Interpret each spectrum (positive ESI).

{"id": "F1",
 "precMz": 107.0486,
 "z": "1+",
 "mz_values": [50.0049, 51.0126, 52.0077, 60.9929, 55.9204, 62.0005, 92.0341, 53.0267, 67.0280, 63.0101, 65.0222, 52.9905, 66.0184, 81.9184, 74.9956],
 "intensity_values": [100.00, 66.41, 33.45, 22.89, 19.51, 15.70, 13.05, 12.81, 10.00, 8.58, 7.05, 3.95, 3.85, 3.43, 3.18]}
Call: Tentative composition C7H7O+. A better scan would help confirm this. Some main peaks are unassigned, so the spectrum may be mixed. RT = 49 s

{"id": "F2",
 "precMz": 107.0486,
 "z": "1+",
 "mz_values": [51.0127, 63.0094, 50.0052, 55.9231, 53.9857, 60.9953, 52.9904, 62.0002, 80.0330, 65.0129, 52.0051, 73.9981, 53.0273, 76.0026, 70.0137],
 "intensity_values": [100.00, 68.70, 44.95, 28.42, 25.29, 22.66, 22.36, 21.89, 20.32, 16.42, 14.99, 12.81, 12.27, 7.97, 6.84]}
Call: Tentative composition C7H7O+. A better scan would help confirm this. Some main peaks are unassigned, so the spectrum may be mixed. RT = 49 s

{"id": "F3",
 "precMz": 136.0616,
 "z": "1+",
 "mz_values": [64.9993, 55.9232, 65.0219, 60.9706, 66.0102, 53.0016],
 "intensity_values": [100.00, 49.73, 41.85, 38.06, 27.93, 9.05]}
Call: Tentative composition C5H6N5+. A better scan would help confirm this. Some main peaks are unassigned, so the spectrum may be mixed. RT = 49 s

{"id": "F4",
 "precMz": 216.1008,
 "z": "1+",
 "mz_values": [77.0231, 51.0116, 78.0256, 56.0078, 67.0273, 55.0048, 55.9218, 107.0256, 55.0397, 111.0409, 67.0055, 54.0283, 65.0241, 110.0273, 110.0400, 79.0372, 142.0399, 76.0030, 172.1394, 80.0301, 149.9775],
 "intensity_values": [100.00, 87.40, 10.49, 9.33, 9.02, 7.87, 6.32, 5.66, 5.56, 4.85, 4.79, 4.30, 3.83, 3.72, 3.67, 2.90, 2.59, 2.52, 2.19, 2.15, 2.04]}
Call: Tentative composition C13H14NO2+. A better scan would help confirm this. Some main peaks are unassigned, so the spectrum may be mixed. RT = 50 s

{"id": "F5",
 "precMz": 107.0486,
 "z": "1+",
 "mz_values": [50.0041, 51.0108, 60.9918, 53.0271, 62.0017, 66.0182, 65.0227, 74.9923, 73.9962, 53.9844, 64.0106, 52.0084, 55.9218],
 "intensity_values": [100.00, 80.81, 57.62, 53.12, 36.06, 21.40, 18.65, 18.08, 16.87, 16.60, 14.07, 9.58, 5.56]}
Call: Tentative composition C7H7O+. A better scan would help confirm this. Some main peaks are unassigned, so the spectrum may be mixed. RT = 50 s

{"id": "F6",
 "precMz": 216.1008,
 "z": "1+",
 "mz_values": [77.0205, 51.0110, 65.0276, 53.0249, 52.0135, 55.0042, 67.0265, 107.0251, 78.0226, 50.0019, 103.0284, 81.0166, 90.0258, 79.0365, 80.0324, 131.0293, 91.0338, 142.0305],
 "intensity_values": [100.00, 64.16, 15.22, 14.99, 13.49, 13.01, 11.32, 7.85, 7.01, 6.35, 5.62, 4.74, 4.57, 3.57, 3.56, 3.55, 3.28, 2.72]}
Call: Tentative composition C13H14NO2+. A better scan would help confirm this. Some main peaks are unassigned, so the spectrum may be mixed. RT = 50 s

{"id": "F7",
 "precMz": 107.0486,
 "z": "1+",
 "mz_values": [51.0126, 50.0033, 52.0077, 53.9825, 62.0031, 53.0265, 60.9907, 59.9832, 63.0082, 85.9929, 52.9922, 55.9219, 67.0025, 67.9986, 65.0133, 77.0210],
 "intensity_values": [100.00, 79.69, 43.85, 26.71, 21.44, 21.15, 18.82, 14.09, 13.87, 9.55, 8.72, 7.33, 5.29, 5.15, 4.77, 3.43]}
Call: Tentative composition C7H7O+. A better scan would help confirm this. Some main peaks are unassigned, so the spectrum may be mixed. RT = 50 s

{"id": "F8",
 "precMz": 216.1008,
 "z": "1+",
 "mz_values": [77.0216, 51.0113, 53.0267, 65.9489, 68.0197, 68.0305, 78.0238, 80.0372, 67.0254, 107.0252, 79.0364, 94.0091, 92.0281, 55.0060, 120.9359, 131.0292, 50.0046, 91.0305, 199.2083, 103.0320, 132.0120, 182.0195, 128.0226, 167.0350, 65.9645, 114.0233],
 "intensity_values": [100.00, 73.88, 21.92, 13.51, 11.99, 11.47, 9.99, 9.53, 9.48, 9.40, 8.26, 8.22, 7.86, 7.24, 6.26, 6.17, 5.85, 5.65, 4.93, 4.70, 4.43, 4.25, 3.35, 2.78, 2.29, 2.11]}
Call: Tentative composition C13H14NO2+. A better scan would help confirm this. Some main peaks are unassigned, so the spectrum may be mixed. RT = 51 s

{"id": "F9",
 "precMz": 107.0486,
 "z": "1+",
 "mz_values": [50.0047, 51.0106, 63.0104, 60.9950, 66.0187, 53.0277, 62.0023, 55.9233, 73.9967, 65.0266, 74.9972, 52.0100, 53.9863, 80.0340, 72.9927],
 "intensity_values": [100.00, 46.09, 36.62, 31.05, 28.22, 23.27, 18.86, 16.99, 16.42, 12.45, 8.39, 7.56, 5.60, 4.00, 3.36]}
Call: Tentative composition C7H7O+. A better scan would help confirm this. Some main peaks are unassigned, so the spectrum may be mixed. RT = 51 s

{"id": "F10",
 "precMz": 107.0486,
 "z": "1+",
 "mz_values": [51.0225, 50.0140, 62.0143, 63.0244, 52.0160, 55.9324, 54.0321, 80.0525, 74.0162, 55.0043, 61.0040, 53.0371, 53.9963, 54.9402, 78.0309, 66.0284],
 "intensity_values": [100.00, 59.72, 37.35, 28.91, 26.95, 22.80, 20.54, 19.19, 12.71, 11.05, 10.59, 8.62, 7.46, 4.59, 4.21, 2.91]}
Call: Composition C7H7O+; not identified further. A better scan would help confirm this. (p = 0.97). RT = 51 s.
Peaks: m/z 51.0225 C4H3+; m/z 53.0371 C4H5+

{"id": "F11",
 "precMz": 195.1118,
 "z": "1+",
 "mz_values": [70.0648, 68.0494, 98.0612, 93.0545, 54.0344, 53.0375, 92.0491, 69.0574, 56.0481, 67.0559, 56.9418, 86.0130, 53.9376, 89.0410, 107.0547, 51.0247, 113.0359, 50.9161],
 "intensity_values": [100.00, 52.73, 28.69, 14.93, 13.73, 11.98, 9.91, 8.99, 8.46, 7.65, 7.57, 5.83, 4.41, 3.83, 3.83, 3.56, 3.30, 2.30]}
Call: Likely O=C1C2CCCN2C(=O)C2CCCN12 or a close isomer (C10H14N2O2, [M+H]+). (p = 0.71). RT = 51 s.
Candidates for C10H14N2O2 [M+H]+, with the chance of each: O=C1C2CCCN2C(=O)C2CCCN12 0.71; C=CCC1NC(=O)C2CCCN2C1=O 0.05; not listed 0.24
Peaks: m/z 53.0375 C4H5+; m/z 54.0344 C3H4N+; m/z 56.0481 C3H6N+; m/z 68.0494 C4H6N+; m/z 70.0648 C4H8N+; m/z 92.0491 C6H6N+; m/z 98.0612 C5H8NO+

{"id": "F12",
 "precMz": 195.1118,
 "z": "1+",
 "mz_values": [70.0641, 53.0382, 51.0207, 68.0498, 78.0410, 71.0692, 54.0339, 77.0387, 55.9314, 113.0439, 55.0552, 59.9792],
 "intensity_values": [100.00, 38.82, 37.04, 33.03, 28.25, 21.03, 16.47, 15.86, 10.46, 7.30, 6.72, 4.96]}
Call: [M+H]+ of C10H14N2O2; a weak lead is O=C1C2CCCN2C(=O)C2CCCN12 or something close to it. (p = 0.59). RT = 52 s.
Candidates for C10H14N2O2 [M+H]+, with the chance of each: O=C1C2CCCN2C(=O)C2CCCN12 0.59; C=CCC1NC(=O)C2CCCN2C1=O 0.04; not listed 0.37
Peaks: m/z 53.0382 C4H5+; m/z 54.0339 C3H4N+; m/z 55.0552 C4H7+; m/z 68.0498 C4H6N+; m/z 70.0641 C4H8N+; m/z 77.0387 C6H5+

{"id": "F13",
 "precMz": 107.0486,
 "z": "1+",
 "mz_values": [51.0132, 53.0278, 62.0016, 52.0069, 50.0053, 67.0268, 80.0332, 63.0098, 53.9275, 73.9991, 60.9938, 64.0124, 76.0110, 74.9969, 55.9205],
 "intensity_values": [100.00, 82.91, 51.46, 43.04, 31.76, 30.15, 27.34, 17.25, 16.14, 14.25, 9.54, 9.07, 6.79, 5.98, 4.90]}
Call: Tentative composition C7H7O+. A better scan would help confirm this. Some main peaks are unassigned, so the spectrum may be mixed. RT = 52 s

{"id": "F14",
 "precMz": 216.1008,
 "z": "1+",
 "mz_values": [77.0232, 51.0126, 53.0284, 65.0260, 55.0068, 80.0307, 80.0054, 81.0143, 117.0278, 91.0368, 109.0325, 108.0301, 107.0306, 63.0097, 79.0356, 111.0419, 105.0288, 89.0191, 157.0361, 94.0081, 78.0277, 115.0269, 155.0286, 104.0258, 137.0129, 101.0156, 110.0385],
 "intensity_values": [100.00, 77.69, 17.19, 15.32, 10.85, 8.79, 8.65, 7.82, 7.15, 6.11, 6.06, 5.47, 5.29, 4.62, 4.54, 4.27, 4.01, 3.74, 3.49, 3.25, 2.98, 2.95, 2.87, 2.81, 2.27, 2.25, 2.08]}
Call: Tentative composition C13H14NO2+. A better scan would help confirm this. Some main peaks are unassigned, so the spectrum may be mixed. RT = 52 s

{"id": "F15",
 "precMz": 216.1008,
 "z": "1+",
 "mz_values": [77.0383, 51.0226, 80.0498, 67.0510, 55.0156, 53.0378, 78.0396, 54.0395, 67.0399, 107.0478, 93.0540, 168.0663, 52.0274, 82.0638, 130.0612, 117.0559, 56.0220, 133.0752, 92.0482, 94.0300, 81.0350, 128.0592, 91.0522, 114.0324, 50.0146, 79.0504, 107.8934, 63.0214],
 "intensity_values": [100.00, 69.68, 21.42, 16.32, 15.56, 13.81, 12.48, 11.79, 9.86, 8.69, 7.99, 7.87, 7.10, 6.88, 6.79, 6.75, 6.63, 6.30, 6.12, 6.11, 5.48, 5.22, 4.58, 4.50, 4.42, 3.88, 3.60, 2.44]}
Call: C13H14NO2+; most likely C13H13NO2 as [M+H]+. No structure assigned. (p = 0.75). RT = 54 s.
Candidates for C13H13NO2 [M+H]+, with the chance of each: phenyl 3-methyl-2H-pyridine-1-carboxylate, CC1=CC=CN(C(=O)Oc2ccccc2)C1 0.07; O=C(Cc1ccccc1)N1OC2C=CC1C2 0.04; not listed 0.89
Peaks: m/z 51.0226 C4H3+; m/z 53.0378 C4H5+; m/z 77.0383 C6H5+; m/z 80.0498 C5H6N+; m/z 82.0638 C5H8N+; m/z 92.0482 C6H6N+; m/z 94.0300 C5H4NO+; m/z 107.0478 C7H7O+

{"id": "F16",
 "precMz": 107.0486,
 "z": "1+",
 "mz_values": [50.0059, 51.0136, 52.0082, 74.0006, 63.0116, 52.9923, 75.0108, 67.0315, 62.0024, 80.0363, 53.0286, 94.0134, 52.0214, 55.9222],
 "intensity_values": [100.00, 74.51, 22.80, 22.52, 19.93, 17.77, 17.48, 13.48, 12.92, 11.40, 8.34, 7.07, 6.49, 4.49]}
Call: Tentative composition C7H7O+. A better scan would help confirm this. Some main peaks are unassigned, so the spectrum may be mixed. RT = 54 s

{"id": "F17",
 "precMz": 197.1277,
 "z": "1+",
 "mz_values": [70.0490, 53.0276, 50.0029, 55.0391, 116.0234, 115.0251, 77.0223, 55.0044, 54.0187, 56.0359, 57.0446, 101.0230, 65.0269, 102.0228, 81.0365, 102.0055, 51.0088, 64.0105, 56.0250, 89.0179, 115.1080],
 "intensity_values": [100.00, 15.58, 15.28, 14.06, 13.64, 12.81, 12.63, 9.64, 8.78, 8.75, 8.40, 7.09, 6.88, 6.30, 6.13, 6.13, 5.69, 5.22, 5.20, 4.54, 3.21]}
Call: Tentative composition C10H17N2O2+. A better scan would help confirm this. Some main peaks are unassigned, so the spectrum may be mixed. RT = 56 s

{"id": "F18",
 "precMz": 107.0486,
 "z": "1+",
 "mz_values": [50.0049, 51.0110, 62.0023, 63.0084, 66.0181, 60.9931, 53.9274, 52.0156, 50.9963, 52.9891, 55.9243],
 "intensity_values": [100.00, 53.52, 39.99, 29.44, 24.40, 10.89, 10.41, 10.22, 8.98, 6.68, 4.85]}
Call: Tentative composition C7H7O+. A better scan would help confirm this. Some main peaks are unassigned, so the spectrum may be mixed. RT = 56 s

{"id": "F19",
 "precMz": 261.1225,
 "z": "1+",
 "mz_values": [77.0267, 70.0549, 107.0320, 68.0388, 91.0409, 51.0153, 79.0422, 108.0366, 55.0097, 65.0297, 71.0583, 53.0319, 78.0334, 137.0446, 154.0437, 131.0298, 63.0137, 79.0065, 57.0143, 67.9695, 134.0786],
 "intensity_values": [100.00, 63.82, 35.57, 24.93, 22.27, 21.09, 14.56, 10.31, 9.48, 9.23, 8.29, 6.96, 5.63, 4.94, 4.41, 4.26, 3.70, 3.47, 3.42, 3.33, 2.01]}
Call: Composition C14H17N2O3+; not identified further. A better scan would help confirm this. Some main peaks are unassigned, so the spectrum may be mixed. RT = 56 s

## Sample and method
Organism or sample type: Antarctic bacteria
Mass spectrometer: Agilent QTOF
Preparation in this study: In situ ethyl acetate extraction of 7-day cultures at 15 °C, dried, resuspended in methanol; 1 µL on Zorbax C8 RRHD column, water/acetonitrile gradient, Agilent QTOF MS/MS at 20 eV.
Medium: M2
Treatment: lipopolysaccharide (LPS)
Title: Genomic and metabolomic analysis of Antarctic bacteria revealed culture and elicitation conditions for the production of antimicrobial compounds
